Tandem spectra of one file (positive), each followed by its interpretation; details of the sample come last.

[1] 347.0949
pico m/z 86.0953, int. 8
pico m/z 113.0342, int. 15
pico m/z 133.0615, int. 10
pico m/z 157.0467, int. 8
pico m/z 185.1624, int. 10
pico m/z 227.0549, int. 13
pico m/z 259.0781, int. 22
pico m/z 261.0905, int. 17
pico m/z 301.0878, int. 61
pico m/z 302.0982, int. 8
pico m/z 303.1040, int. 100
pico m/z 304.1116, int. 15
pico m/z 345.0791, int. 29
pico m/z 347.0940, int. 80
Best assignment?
Tentative composition C12H20NaO10+. Eluted at 28 s.
Chance of each structure for C12H20O10 [M+Na]+: CC(O)COC1OC(COC(=O)CC(=O)O)C(O)C(O)C1O (in silico), p=13%; other, p=87%
Peak assignments: 347.0940 = C12H20NaO10+ (precursor); 303.1040 = C11H20NaO8+ (loss of CO2); 301.0878 = C11H18NaO8+ (loss of CH2O2); 259.0781 = C9H16NaO7+ (loss of C3H4O3); 227.0549 = C10H11O6+ (loss of C2H9NaO4); 157.0467 = C5H10NaO4+ (loss of C7H10O6); 133.0615 = C7H10NaO+

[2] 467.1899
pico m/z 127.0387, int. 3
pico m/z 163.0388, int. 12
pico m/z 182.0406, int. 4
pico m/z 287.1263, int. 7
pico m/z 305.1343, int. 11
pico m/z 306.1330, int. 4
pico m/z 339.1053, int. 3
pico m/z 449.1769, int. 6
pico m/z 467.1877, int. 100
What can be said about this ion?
Composition C21H32NaO10+; not identified further. This scan alone may not settle the call. Eluted at 109 s.
Peak assignments: 467.1877 = C21H32NaO10+ (precursor); 449.1769 = C21H30NaO9+ (loss of H2O); 339.1053 = C16H19O8+ (loss of C5H13NaO2); 305.1343 = C15H22NaO5+ (loss of C6H10O5); 163.0388 = C9H7O3+; 127.0387 = C6H7O3+

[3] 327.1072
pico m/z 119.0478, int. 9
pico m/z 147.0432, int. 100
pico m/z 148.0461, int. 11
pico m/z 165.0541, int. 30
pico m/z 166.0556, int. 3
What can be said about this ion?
[M+H]+ of C15H18O8; probably Coumaroyl Hexoside, O=C(C=Cc1ccc(O)cc1)OC1OC(CO)C(O)C(O)C1O or a near isomer. Likely class: Cinnamic acids and derivatives. Eluted at 118 s.
Chance of each structure for C15H18O8 [M+H]+: Coumaroyl Hexoside, O=C(C=Cc1ccc(O)cc1)OC1OC(CO)C(O)C(O)C1O, p=16%; O=C(O)C=Cc1ccc(OC2OC(CO)C(O)C(O)C2O)cc1, p=7%; O=C(C=Cc1ccccc1O)OC1OC(CO)C(O)C(O)C1O, p=4%; O=C(C=Cc1ccc(O)cc1)OCC1OC(O)C(O)C(O)C1O, p=3%; O=c1ccc2c(o1)CC(OC1OC(CO)C(O)C(O)C1O)C=C2, p=3%; other, p=67%
Peak assignments: 165.0541 = C9H9O3+ (loss of C6H10O5); 147.0432 = C9H7O2+ (loss of C6H12O6); 119.0478 = C8H7O+

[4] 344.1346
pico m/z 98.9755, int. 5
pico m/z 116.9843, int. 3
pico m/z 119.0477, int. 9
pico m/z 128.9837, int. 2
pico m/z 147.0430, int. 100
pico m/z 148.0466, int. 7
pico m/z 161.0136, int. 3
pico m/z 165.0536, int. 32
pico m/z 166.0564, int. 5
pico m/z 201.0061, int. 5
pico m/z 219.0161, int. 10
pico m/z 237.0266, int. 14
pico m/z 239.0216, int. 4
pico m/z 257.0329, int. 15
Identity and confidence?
Tentative composition C15H22NO8+. This ion alone may not settle the call. Eluted at 122 s.
Peak assignments: 165.0536 = C9H9O3+ (loss of C6H13NO5); 147.0430 = C9H7O2+ (loss of C6H15NO6); 119.0477 = C8H7O+

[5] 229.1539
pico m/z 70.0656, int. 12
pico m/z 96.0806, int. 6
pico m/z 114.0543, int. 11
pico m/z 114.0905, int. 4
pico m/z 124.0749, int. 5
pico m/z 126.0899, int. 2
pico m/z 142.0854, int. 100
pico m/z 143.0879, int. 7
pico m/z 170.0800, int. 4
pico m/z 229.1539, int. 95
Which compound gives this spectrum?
Tentatively Tmap, CC(C(=O)N1CCCC1C(=O)[O-])[N+](C)(C)C (C11H21N2O3, [M]+). Eluted at 23 s.
Chance of each structure: Tmap, CC(C(=O)N1CCCC1C(=O)[O-])[N+](C)(C)C as [M]+, p=69%; C[N+](C)(C)CCC(=O)N1CCCC1C(=O)O as [M]+ (in silico), p=3%; other, p=28%
Peak assignments: 229.1539 = C11H21N2O3+ (precursor); 170.0800 = C8H12NO3+ (loss of C3H9N); 142.0854 = C7H12NO2+ (loss of C4H9NO); 124.0749 = C7H10NO+ (loss of C4H11NO2); 114.0543 = C5H8NO2+ (loss of C6H13NO); 96.0806 = C6H10N+ (loss of C5H11NO3); 70.0656 = C4H8N+ (loss of C7H13NO3)

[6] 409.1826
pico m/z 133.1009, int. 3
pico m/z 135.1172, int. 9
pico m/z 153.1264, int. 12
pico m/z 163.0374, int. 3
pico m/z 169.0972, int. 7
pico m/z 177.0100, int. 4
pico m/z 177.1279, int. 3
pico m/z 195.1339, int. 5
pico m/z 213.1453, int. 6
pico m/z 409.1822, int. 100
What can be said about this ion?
Ion C19H30NaO8+, likely [M+Na]+ of C19H30O8; structure open. This scan alone may not settle the call. Eluted at 184 s.
Chance of each structure for C19H30O8 [M+Na]+: Citroside A, CC(=O)C=C=C1C(C)(C)CC(O)CC1(C)OC1OC(CO)C(O)C(O)C1O, p=8%; CC(=O)C=C(O)C1=C(C)CC(OC2OC(CO)C(O)C(O)C2O)CC1(C)C, p=5%; other, p=87%
Peak assignments: 409.1822 = C19H30NaO8+ (precursor); 213.1453 = C10H22NaO3+ (loss of C9H8O5); 195.1339 = C10H20NaO2+; 163.0374 = C9H7O3+; 153.1264 = C10H17O+; 133.1009 = C10H13+

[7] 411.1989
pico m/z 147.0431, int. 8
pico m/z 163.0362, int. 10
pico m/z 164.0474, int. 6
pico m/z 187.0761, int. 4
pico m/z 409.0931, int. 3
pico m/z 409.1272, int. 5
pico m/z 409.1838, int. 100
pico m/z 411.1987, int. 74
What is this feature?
Composition C19H32NaO8+; not identified further. This scan alone may not settle the call. Eluted at 182 s.

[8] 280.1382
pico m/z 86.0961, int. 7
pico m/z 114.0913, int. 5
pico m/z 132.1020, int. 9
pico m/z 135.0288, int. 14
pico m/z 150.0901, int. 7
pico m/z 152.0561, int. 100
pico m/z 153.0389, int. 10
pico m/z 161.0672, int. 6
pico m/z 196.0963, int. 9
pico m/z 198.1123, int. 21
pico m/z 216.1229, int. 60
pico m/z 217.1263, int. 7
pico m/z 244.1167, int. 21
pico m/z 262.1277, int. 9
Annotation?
Ion C11H22NO7+, likely [M+H]+ of C11H21NO7; structure open. This scan alone may not settle the call. Eluted at 21 s.
Chance of each structure for C11H21NO7 [M+H]+: N-(1-Deoxy-1-fructosyl)valine, CC(C)C(NCC1(O)OC(CO)C(O)C1O)C(=O)O, p=7%; CC(C)C(NCC(=O)C(O)C(O)C(O)CO)C(=O)O, p=5%; N-(1-deoxy-fructopyranos-1-yl)-valine betaine, CC(C)C(NCC1(O)OCC(O)C(O)C1O)C(=O)O, p=5%; other, p=83%
Peak assignments: 262.1277 = C11H20NO6+ (loss of H2O); 244.1167 = C11H18NO5+ (loss of 2 H2O); 216.1229 = C10H18NO4+ (loss of CH2O2 + H2O); 198.1123 = C10H16NO3+ (loss of CH6O4); 196.0963 = C10H14NO3+ (loss of CH8O4); 153.0389 = C4H9O6+ (loss of C7H13NO); 150.0901 = C9H12NO+ (loss of C2H10O6); 135.0288 = C4H7O5+ (loss of C7H15NO2); 132.1020 = C6H14NO2+ (loss of C5H8O5); 114.0913 = C6H12NO+ (loss of C5H10O6); 86.0961 = C5H12N+ (loss of C6H10O7)

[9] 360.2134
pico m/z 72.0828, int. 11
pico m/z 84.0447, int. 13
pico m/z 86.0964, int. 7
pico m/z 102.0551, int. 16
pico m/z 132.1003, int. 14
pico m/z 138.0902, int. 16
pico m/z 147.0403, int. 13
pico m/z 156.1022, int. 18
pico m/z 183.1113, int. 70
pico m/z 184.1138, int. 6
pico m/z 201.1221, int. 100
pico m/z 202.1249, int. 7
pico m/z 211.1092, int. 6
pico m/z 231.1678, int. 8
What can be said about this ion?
Tentatively Glu-Val-Leu, CC(C)CC(NC(=O)C(NC(=O)C(N)CCC(=O)O)C(C)C)C(=O)O or a related isomer (C16H29N3O6, [M+H]+). Eluted at 156 s.
Chance of each structure for C16H29N3O6 [M+H]+: Glu-Val-Leu, CC(C)CC(NC(=O)C(NC(=O)C(N)CCC(=O)O)C(C)C)C(=O)O, p=32%; Glu-Val-Ile, CCC(C)C(NC(=O)C(NC(=O)C(N)CCC(=O)O)C(C)C)C(=O)O, p=11%; other, p=57%
Peak assignments: 231.1678 = C11H23N2O3+ (loss of C5H7NO3); 201.1221 = C9H17N2O3+ (loss of C7H13NO3); 183.1113 = C9H15N2O2+ (loss of C7H15NO4); 138.0902 = C8H12NO+; 132.1003 = C6H14NO2+; 102.0551 = C4H8NO2+; 86.0964 = C5H12N+; 84.0447 = C4H6NO+

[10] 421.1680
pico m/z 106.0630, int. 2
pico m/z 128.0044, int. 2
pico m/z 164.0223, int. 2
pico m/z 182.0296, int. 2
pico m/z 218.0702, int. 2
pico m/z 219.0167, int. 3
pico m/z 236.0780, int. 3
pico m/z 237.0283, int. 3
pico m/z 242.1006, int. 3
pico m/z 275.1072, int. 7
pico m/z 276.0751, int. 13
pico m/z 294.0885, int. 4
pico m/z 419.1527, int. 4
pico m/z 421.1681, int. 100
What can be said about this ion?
Tentative composition C16H30NaO11+. This scan alone may not settle the call. Eluted at 39 s.

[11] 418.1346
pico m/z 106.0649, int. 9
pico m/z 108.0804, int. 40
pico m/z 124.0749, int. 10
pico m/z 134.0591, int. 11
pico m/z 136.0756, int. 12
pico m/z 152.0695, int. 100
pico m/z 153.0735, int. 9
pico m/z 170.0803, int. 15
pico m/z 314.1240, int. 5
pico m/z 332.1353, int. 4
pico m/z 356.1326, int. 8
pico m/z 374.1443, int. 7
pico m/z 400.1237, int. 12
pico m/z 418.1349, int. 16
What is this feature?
[M+H]+ of C17H23NO11; probably Cc1ncc(COC2OC(COC(=O)CC(=O)O)C(O)C(O)C2O)c(CO)c1O or a near isomer. Likely class: Pyridines and derivatives. Eluted at 25 s.
Chance of each structure for C17H23NO11 [M+H]+: Cc1ncc(COC2OC(COC(=O)CC(=O)O)C(O)C(O)C2O)c(CO)c1O, p=74%; other, p=26%
Peak assignments: 418.1349 = C17H24NO11+ (precursor); 400.1237 = C17H22NO10+ (loss of H2O); 374.1443 = C16H24NO9+ (loss of CO2); 356.1326 = C16H22NO8+ (loss of CH2O3); 170.0803 = C8H12NO3+; 152.0695 = C8H10NO2+; 136.0756 = C8H10NO+; 134.0591 = C8H8NO+; 124.0749 = C7H10NO+; 108.0804 = C7H10N+; 106.0649 = C7H8N+

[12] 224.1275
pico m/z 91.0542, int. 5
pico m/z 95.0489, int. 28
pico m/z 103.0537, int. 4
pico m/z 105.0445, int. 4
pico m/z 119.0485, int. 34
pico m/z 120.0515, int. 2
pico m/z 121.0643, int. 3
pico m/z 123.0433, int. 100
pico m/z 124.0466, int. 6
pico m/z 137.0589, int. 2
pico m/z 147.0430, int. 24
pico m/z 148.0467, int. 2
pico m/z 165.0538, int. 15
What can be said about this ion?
[M]+ of C12H18NO3, probably tyrosine betaine, C[N+](C)(C)C(Cc1ccc(O)cc1)C(=O)O. Eluted at 22 s.
Chance of each structure for C12H18NO3 [M]+: tyrosine betaine, C[N+](C)(C)C(Cc1ccc(O)cc1)C(=O)O, p=72%; other, p=28%
Peak assignments: 165.0538 = C9H9O3+ (loss of C3H9N); 147.0430 = C9H7O2+ (loss of C3H11NO); 123.0433 = C7H7O2+ (loss of C5H11NO); 119.0485 = C8H7O+ (loss of C4H11NO2); 95.0489 = C6H7O+ (loss of C6H11NO2); 91.0542 = C7H7+ benzyl/tropylium

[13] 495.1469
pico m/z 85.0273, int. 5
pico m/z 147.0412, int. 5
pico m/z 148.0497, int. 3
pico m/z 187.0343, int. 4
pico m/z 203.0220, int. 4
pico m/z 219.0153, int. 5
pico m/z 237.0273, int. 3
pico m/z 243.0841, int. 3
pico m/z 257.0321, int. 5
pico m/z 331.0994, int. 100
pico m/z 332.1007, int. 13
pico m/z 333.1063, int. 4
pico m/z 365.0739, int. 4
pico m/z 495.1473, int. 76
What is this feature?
Tentatively CC1OC(OCC2OC(OC(=O)C=Cc3ccc(O)cc3)C(O)C(O)C2O)C(O)C(O)C1O or a related isomer (C21H28O12, [M+Na]+). Eluted at 186 s.
Chance of each structure for C21H28O12 [M+Na]+: CC1OC(OCC2OC(OC(=O)C=Cc3ccc(O)cc3)C(O)C(O)C2O)C(O)C(O)C1O, p=31%; other, p=69%
Peak assignments: 495.1473 = C21H28NaO12+ (precursor); 187.0343 = C9H8NaO3+; 147.0412 = C7H8NaO2+; 85.0273 = C4H5O2+

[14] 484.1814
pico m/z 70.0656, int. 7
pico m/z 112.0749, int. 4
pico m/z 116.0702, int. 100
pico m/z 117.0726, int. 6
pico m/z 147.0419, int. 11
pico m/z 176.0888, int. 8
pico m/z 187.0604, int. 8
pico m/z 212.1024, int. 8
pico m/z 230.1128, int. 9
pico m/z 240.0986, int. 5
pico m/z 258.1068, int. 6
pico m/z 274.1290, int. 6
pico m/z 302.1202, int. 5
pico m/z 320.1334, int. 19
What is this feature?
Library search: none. No confident formula. By mass alone: 116.0702 C5H10NO2+, 70.0656 C4H8N+. Eluted at 186 s.

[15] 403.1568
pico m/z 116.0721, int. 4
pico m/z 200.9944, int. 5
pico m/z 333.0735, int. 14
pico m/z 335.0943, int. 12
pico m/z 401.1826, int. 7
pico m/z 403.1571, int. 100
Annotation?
Tentative composition C16H28NaO10+. This scan alone may not settle the call. Eluted at 163 s.

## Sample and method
Source given for the study: food metagenome
Acquired on: maXis
Preparation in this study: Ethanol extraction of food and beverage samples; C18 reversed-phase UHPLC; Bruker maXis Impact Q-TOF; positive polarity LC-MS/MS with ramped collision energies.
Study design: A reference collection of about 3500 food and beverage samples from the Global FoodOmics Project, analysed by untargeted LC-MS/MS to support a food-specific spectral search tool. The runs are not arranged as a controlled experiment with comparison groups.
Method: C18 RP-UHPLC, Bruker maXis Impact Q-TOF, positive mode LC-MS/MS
Material: food and beverage
Extract: ethanol
Dataset: Global Foodomics dataset 3500
